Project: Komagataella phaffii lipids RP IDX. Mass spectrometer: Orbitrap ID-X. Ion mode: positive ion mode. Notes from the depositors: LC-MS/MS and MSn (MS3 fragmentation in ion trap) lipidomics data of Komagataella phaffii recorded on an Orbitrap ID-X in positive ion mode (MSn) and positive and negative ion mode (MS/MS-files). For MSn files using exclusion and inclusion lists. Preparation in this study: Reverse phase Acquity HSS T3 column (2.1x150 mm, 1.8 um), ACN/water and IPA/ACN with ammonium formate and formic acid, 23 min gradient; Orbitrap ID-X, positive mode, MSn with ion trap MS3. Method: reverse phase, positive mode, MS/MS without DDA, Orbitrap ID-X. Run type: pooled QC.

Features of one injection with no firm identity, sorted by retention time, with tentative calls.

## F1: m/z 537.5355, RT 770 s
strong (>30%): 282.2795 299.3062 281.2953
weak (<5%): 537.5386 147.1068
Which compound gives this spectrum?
Likely N-[2-(hexadecanoylamino)ethyl]hexadecanamide, CCCCCCCCCCCCCCCC(=O)NCCNC(=O)CCCCCCCCCCCCCCC or a close isomer (C34H68N2O2, [M+H]+). Class: Fatty Acyls. Confidence 0.73.
Annotated peaks: 537.5386: C34H69N2O2+ precursor | 282.2795: C18H36NO+ | 281.2953: C18H37N2+
Chance of each structure for C34H68N2O2 [M+H]+: N-[2-(hexadecanoylamino)ethyl]hexadecanamide, CCCCCCCCCCCCCCCC(=O)NCCNC(=O)CCCCCCCCCCCCCCC: 0.73 | 2-hexyl-N-[2-(2-hexyldecanoylamino)ethyl]decanamide, CCCCCCCCC(CCCCCC)C(=O)NCCNC(=O)C(CCCCCC)CCCCCCCC: 0.04 | other: 0.23

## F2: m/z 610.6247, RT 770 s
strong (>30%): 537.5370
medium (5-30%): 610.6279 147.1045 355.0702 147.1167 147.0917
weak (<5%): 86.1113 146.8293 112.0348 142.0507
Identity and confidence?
Reads as inorganic or metal-containing ion. Confidence 0.80.

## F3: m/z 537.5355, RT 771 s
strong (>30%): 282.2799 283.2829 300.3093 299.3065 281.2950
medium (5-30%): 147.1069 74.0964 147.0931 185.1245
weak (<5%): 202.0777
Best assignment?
The ion is C34H69N2O2+.
